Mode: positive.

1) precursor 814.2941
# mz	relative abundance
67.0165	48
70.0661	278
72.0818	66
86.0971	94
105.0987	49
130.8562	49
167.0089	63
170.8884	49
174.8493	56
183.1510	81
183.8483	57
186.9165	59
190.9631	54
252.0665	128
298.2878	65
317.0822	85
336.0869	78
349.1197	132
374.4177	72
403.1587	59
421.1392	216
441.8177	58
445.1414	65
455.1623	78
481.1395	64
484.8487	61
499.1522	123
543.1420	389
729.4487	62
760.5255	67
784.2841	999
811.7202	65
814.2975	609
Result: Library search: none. Formula: undetermined. Precursor loses CH2O to 784.2841. Small ions: 86.0971 C5H12N+. Elutes at 8.2 min.

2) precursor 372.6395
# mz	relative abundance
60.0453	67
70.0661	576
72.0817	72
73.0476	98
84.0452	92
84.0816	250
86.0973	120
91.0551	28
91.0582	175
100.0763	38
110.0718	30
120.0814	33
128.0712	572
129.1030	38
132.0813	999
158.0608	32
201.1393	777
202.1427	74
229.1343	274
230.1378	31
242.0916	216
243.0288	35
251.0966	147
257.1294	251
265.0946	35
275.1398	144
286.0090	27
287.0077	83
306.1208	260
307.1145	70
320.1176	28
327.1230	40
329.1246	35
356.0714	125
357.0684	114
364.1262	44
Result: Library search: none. Formula: undetermined. Small ions: 132.0813 C9H10N+, 128.0712 C6H10NO2+, 86.0973 C5H12N+, 84.0452 C4H6NO+. Elutes at 7.5 min.

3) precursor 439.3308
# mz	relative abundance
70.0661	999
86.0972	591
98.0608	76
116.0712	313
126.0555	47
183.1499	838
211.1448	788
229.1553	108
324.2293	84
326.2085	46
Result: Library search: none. Formula: undetermined. Small ions: 116.0712 C5H10NO2+, 98.0608 C5H8NO+, 86.0972 C5H12N+. Elutes at 8.4 min.

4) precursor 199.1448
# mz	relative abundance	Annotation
55.0552	37
70.0661	23
72.0817	999	C4H10N+
74.0973	25
86.0972	22
100.0764	129	C5H10NO+
102.9690	27
126.1283	558	C8H16N+
154.1231	163	C9H16NO+
171.1497	448	C9H19N2O+
199.1448	722	C10H19N2O2+ precursor
Result: [M+H]+ of C10H18N2O2; a weak lead is 3,6-Diisopropylpiperazine-2,5-dione, CC(C)C1NC(=O)C(C(C)C)NC1=O or something close to it. Likely class: Carboxylic acids and derivatives. Elutes at 7.6 min.
Chance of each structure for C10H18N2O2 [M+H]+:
0.52 3,6-Diisopropylpiperazine-2,5-dione, CC(C)C1NC(=O)C(C(C)C)NC1=O
0.48 none of these

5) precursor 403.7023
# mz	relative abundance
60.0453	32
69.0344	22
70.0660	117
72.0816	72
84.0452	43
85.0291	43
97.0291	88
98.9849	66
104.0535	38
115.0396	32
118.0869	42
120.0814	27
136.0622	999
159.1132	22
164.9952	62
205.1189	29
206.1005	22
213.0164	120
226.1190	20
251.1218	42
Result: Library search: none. Formula: undetermined. Small ions: 136.0622 C5H6N5+, 97.0291 C5H5O2+. Elutes at 7.8 min.

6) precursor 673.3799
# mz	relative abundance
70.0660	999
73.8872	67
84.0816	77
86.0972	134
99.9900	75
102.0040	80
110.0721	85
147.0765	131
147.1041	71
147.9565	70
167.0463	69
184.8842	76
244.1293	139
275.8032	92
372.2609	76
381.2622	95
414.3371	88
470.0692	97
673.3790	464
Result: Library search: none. Formula: undetermined. Small ions: 147.0765 C5H11N2O3+, 110.0721 C5H8N3+, 86.0972 C5H12N+. Elutes at 7.8 min.

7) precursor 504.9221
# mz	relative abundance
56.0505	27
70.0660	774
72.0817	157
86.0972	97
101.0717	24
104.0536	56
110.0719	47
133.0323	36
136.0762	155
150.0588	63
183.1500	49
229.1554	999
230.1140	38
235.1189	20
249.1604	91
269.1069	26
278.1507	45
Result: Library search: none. Formula: undetermined. Small ions: 136.0762 C8H10NO+, 86.0972 C5H12N+. Elutes at 7.4 min.

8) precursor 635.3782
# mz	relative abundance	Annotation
70.0661	999	C4H8N+
72.0817	76	C4H10N+
86.0971	132	C5H12N+
98.0608	20
169.1342	445	C9H17N2O+
183.1496	21
185.1653	94	C10H21N2O+
195.1136	24
197.1290	436	C10H17N2O2+
199.1087	104	C9H15N2O3+
211.1449	24
213.1605	137	C11H21N2O2+
217.1190	154	C9H17N2O4+
227.1033	532	C10H15N2O4+
244.1298	28
296.1609	31
310.2140	131	C16H28N3O3+
314.1718	361	C14H24N3O5+
326.1723	26
381.2871	35
395.2305	34
409.2817	79
423.2251	252	C20H31N4O6+
427.2570	24
635.3784	23	C31H51N6O8+ precursor
Result: Tentative composition C31H51N6O8+. Elutes at 7.4 min.

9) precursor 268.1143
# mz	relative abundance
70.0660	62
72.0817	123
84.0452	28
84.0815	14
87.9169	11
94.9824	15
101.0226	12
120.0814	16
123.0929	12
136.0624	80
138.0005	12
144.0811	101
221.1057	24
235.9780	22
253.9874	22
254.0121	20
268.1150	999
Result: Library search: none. Formula: undetermined. Small ions: 144.0811 C10H10N+, 136.0624 C5H6N5+, 84.0815 C5H10N+, 84.0452 C4H6NO+. Elutes at 8.1 min.

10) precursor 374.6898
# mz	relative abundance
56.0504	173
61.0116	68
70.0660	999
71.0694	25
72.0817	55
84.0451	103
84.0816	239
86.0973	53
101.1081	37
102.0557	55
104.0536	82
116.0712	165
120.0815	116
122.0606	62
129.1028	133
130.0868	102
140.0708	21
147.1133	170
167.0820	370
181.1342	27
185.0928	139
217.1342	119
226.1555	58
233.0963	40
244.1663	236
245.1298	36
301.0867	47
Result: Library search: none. Formula: undetermined. Small ions: 167.0820 C8H11N2O2+, 147.1133 C6H15N2O2+, 130.0868 C6H12NO2+, 129.1028 C6H13N2O+, 122.0606 C7H8NO+, 120.0815 C8H10N+, 116.0712 C5H10NO2+, 102.0557 C4H8NO2+, 84.0816 C5H10N+, 84.0451 C4H6NO+. Elutes at 8.4 min.

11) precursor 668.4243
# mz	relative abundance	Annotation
70.0661	999	C4H8N+
71.0501	70	C4H7O+
84.0453	23
85.0291	108	C4H5O2+
86.0972	345	C5H12N+
98.0609	68	C5H8NO+
110.0719	24
111.0448	25
126.0557	85	C6H8NO2+
129.0552	70	C6H9O3+
135.1171	65	C10H15+
147.0769	85	C5H11N2O3+
153.0554	25
153.1278	302	C10H17O+
167.0818	24
171.1386	177	C10H19O2+
183.1499	308	C10H19N2O+
195.1136	31
197.1040	28
211.1447	297	C11H19N2O2+
212.1037	209	C9H14N3O3+
229.1551	236	C11H21N2O3+
245.1141	27
248.1241	119	C9H18N3O5+
294.1821	32
308.1970	134
312.1927	31
391.2350	21
421.2832	33
440.2512	120	C20H34N5O6+
458.2618	82	C20H36N5O7+
476.3189	24
555.3152	232
640.3948	80	C31H54N5O9+
Result: Tentative composition C33H58N5O9+. Elutes at 7.6 min.

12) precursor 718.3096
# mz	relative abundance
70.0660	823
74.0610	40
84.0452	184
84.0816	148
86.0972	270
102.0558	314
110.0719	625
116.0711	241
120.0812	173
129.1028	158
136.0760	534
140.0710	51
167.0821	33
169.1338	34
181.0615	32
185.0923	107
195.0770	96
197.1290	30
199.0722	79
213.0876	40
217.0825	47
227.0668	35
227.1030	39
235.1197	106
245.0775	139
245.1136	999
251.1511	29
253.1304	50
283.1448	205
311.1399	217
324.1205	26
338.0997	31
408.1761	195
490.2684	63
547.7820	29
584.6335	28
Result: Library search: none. Formula: undetermined. Small ions: 140.0710 C7H10NO2+, 136.0760 C8H10NO+, 129.1028 C6H13N2O+, 120.0812 C8H10N+, 116.0711 C5H10NO2+, 110.0719 C5H8N3+, 102.0558 C4H8NO2+, 86.0972 C5H12N+, 84.0816 C5H10N+. Elutes at 8.1 min.

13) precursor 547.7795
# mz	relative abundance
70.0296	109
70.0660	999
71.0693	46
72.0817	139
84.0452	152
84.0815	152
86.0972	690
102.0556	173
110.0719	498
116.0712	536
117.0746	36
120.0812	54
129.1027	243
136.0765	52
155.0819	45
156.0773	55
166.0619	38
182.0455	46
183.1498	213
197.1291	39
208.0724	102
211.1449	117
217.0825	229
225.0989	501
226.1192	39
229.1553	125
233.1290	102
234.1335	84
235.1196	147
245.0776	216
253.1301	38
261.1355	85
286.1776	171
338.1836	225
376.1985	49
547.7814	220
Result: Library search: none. Formula: undetermined. Small ions: 156.0773 C6H10N3O2+, 136.0765 C8H10NO+, 129.1027 C6H13N2O+, 120.0812 C8H10N+, 116.0712 C5H10NO2+, 110.0719 C5H8N3+, 102.0556 C4H8NO2+, 86.0972 C5H12N+, 84.0815 C5H10N+, 84.0452 C4H6NO+. Elutes at 7.4 min.

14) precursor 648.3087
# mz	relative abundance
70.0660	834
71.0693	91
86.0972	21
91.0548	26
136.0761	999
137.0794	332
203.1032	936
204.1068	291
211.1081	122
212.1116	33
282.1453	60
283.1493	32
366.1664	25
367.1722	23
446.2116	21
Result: The ion is C30H43N6O10+. Likely class: Polypeptides. The selected precursor is its M+1 isotope peak. Elutes at 8.0 min.

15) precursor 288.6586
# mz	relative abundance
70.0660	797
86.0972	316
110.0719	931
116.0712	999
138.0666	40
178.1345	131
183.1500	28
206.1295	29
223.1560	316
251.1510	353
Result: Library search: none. Formula: undetermined. Small ions: 86.0972 C5H12N+. Elutes at 7.7 min.

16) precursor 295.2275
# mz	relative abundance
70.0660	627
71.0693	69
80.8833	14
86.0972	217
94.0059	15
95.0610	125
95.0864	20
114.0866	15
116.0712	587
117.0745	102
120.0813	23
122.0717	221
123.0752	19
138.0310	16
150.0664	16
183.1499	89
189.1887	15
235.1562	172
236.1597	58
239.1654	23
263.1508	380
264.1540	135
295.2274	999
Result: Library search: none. Formula: undetermined. Small ions: 95.0610 C5H7N2+, 86.0972 C5H12N+. Elutes at 8.5 min.

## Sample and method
Organism: Pseudomonas frederiksbergensis
Instrument: Q Exactive
Preparation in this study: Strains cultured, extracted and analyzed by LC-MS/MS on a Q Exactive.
Strain: OS210
Title: Tiny Earth JGI strains Batch 1
Accession: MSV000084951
